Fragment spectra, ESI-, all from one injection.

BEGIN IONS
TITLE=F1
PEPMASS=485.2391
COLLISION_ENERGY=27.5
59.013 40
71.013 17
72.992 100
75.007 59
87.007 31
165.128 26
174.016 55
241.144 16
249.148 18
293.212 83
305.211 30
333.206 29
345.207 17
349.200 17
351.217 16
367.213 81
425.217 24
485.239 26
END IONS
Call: Composition C24H37O10-; not identified further.

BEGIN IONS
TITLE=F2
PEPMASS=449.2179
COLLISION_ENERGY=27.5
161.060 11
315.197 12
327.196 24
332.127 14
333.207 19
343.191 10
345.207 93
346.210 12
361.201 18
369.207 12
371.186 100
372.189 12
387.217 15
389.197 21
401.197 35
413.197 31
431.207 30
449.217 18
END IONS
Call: Composition C24H33O8-; not identified further.

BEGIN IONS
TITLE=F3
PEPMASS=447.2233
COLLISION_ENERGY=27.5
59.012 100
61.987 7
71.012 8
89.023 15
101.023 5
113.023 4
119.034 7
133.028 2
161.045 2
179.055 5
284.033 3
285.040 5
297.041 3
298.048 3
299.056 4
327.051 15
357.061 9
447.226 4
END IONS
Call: Ion formula probably C21H35O10-. The call may need more than this one scan.

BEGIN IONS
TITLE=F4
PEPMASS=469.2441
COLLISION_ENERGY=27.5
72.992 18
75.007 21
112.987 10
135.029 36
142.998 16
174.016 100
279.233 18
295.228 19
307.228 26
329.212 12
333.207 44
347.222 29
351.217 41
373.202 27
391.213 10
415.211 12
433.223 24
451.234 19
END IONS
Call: Ion C24H37O9-, likely [M-H]- of C24H38O9; structure open.

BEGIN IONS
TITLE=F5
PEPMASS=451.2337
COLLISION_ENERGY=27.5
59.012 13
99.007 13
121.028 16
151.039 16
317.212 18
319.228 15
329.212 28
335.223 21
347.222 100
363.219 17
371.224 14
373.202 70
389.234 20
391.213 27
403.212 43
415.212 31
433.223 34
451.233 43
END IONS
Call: Composition C24H35O8-; not identified further.
Peak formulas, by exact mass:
151.039 = C8H7O3-
317.212 = C20H29O3- (C4H6O5 lost)
319.228 = C20H31O3- (C4H4O5 lost)
329.212 = C21H29O3- (C3H6O5 lost)
335.223 = C20H31O4- (C4H4O4 lost)
363.219 = C21H31O5- (C3H4O3 lost)
371.224 = C23H31O4- (CH4O4 lost)
373.202 = C22H29O5- (C2H6O3 lost)
389.234 = C23H33O5- (CH2O3 lost)
391.213 = C22H31O6- (C2H4O2 lost)
403.212 = C23H31O6- (CH4O2 lost)
433.223 = C24H33O7- (H2O lost)
451.233 = C24H35O8- (precursor)

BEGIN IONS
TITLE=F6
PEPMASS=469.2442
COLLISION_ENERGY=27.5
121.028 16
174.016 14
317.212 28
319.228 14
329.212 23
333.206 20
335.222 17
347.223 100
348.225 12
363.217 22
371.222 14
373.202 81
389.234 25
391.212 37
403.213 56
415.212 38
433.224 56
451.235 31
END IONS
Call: Ion C24H37O9-, likely [M-H]- of C24H38O9; structure open.
Peak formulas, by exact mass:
319.228 = C20H31O3- (C4H6O6 lost)
347.223 = C21H31O4- (C3H6O5 lost)
373.202 = C22H29O5- (C2H8O4 lost)
389.234 = C23H33O5- (CH4O4 lost)
391.212 = C22H31O6- (C2H6O3 lost)
403.213 = C23H31O6- (CH6O3 lost)
415.212 = C24H31O6- (3 H2O lost)
433.224 = C24H33O7- (2 H2O lost)
451.235 = C24H35O8- (H2O lost)

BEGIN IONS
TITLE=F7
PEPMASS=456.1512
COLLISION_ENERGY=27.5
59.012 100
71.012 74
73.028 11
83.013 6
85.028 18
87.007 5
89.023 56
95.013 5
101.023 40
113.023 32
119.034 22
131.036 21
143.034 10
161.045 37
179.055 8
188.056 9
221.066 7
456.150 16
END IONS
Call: Composition C20H26NO11-; not identified further.

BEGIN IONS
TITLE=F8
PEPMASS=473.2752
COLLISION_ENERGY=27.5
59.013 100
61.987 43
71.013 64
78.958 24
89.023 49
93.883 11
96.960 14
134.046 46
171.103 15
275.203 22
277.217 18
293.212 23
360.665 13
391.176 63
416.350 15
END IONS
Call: Ion formula probably C24H41O9-. The call may need more than this one scan.

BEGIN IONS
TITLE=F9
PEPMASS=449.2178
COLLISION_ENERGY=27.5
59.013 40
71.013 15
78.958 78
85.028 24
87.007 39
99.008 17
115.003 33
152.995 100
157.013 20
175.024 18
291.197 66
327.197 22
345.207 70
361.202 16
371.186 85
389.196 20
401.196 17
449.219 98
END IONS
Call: Ion formula probably C24H33O8-.

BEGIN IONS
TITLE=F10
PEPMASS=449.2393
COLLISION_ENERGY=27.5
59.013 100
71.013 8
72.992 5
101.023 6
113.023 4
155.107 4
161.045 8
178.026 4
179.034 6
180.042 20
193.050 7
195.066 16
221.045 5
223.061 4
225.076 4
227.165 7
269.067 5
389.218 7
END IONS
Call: Composition C21H37O10-; not identified further.

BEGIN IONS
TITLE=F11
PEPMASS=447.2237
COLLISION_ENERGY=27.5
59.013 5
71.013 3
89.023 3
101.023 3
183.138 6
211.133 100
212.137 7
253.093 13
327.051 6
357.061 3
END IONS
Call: Ion C21H35O10-, likely [M-H]- of C21H36O10; structure open.

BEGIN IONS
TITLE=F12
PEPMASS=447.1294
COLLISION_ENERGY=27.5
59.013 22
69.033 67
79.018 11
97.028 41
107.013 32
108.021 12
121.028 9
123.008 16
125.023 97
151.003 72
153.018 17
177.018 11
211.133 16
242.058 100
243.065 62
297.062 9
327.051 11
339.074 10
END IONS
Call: Ion formula probably C22H23O10-. The call may need more than this one scan.

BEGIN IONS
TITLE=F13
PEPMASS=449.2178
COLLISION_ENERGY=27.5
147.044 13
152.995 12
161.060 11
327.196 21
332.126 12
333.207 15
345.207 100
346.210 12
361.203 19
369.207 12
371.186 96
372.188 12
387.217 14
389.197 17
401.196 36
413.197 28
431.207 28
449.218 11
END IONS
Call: Composition C24H33O8-; not identified further.

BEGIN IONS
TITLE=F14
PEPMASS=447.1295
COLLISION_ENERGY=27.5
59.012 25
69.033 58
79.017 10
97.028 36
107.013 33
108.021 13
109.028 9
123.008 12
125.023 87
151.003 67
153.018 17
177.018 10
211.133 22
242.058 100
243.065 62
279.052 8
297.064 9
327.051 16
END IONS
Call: Ion formula probably C22H23O10-. The call may need more than this one scan.

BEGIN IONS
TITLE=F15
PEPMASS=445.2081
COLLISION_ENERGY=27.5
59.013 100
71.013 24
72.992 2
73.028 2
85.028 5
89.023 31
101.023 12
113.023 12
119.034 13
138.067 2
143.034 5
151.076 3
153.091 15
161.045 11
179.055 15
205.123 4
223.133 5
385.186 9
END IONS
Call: Ion formula probably C21H33O10-. The call may need more than this one scan.

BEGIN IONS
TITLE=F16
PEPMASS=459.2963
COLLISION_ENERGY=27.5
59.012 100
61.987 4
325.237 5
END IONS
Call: Ion formula probably C24H43O8-.

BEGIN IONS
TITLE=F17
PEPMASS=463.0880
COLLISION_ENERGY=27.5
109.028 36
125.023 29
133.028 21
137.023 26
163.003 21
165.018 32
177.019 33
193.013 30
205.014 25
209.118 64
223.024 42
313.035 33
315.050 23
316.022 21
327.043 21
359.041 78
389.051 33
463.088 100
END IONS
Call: Composition C21H19O12-; not identified further.

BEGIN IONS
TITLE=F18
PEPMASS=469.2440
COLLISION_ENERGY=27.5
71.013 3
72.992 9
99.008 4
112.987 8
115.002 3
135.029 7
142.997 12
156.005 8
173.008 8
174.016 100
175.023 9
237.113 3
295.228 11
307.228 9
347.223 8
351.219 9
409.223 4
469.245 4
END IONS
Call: Ion C24H37O9-, likely [M-H]- of C24H38O9; structure open.

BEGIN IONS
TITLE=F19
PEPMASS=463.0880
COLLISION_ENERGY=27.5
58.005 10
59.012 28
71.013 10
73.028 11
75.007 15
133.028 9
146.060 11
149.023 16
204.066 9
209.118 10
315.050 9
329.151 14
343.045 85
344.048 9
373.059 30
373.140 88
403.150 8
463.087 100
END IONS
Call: Ion C21H19O12-, likely [M-H]- of C21H20O12; structure open.

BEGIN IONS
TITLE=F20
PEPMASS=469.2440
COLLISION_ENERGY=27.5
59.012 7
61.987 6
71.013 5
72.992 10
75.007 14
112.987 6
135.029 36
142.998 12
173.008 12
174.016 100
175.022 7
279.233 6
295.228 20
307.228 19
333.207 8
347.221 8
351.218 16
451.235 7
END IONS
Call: Candidate ion formulas, none certain: C25H33N4O5-, score 0.09. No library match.

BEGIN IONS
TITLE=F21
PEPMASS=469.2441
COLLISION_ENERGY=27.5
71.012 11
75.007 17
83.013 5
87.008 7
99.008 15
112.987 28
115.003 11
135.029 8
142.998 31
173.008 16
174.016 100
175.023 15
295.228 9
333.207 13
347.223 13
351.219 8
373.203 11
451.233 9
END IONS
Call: Ion C24H37O9-, likely [M-H]- of C24H38O9; structure open.

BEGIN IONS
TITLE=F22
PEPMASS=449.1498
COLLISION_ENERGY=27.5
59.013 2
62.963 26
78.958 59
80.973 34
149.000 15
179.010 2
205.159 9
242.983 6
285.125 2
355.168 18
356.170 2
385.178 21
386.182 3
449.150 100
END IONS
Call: Ion C19H31O8P2-, likely [M-H]- of C19H32O8P2; structure open.

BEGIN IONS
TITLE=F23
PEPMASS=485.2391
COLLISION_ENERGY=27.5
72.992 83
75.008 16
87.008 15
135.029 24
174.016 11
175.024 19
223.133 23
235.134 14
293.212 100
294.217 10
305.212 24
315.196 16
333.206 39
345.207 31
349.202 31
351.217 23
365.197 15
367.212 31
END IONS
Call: Ion C24H37O10-, likely [M-H]- of C24H38O10; structure open.

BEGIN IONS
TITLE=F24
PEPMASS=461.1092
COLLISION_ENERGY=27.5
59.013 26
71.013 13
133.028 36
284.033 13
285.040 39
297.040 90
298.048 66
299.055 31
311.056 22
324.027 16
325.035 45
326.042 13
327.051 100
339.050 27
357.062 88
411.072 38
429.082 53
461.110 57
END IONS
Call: Tentatively Isoswertiajaponin, COc1cc(O)c2c(=O)cc(-c3ccc(O)c(O)c3)oc2c1C1OC(CO)C(O)C(O)C1O or a related isomer (C22H22O11, [M-H]-).
Peak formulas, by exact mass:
284.033 = C15H8O6-•
285.040 = C15H9O6- (C7H12O5 lost)
297.040 = C16H9O6- (C6H12O5 lost)
311.056 = C17H11O6- (C5H10O5 lost)
325.035 = C17H9O7- (C5H12O4 lost)
327.051 = C17H11O7- (C5H10O4 lost)
357.062 = C18H13O8- (C4H8O3 lost)
411.072 = C21H15O9- (CH6O2 lost)
461.110 = C22H21O11- (precursor)

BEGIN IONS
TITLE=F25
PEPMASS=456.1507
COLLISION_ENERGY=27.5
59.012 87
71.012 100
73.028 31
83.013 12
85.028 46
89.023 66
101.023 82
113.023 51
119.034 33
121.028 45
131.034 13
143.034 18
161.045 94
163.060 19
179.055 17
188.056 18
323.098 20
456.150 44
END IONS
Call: Composition C20H26NO11-; not identified further.

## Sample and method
Source given for the study: Passiflora edulis
Acquired on: Q Exactive
Title: Reference metabolome of Passiflora edulis, several tissues, redundant spectra removed
